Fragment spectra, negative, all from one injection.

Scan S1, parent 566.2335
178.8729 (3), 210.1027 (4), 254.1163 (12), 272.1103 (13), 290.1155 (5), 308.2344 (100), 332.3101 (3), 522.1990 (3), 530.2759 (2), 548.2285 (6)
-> Candidate ion formulas, none certain: C20H45N3O9PS2-, score 0.31. It comes off at 63.1 min. Energy setting: 35.

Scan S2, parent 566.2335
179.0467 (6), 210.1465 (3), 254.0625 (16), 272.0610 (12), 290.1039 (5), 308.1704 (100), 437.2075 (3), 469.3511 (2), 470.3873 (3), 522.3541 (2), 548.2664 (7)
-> Candidate ion formulas, none certain: C30H36N3O6S-, score 0.22. It comes off at 63.2 min. Energy setting: 35.

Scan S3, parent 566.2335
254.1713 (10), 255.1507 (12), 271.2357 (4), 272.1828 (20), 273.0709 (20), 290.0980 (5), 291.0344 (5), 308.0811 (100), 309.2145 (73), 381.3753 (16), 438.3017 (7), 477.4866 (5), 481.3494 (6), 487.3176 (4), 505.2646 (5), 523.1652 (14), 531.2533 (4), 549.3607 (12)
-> Candidate ion formulas, none certain: C30H36N3O6S-, score 0.19. It comes off at 63.2 min. Energy setting: 35.

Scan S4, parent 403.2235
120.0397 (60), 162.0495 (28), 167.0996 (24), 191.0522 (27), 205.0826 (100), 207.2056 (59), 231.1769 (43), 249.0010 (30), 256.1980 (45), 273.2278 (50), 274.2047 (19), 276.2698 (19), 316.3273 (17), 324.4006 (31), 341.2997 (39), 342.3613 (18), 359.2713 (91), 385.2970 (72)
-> Tentative composition C22H31N2O5-. Much of the strong signal is not assigned to this ion. It comes off at 63.2 min. Energy setting: 35.

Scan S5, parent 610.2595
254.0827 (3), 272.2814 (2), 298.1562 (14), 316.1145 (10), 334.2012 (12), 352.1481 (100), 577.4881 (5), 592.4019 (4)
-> Candidate ion formulas, none certain: C32H40N3O7S-, score 0.09. It comes off at 63.3 min. Energy setting: 35.

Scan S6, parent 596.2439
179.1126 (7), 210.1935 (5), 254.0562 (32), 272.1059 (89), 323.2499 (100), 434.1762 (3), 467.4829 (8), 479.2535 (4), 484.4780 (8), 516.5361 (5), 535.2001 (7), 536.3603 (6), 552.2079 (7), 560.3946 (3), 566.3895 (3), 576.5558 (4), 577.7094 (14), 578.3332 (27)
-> Candidate ion formulas, none certain: C31H38N3O7S-, score 0.23. It comes off at 63.4 min. Energy setting: 35.

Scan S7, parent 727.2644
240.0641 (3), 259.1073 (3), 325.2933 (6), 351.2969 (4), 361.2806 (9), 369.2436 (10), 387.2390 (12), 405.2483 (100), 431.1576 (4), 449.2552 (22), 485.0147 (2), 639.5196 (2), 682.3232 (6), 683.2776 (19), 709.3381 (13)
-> Candidate ion formulas, none certain: C35H43N4O11S-, score 0.10. It comes off at 63.4 min. Energy setting: 35.

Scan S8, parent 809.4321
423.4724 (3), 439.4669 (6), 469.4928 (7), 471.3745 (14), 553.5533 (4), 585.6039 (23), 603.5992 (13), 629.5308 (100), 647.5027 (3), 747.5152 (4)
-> Tentative composition C42H65O15-. Much of the strong signal is not assigned to this ion. It comes off at 63.5 min. Energy setting: 35.

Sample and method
Listed for the study as a whole: Petroselinum crispum, blank sample
Acquired on: LTQ-FT (Thermo Fisher Scientific)
Sample metadata: cultivar: Paramount; organism: Petroselinum crispum; tissue: root; treatment: cultivation shelf grown, 34S labeled
Project: LC-MS analysis of parsley
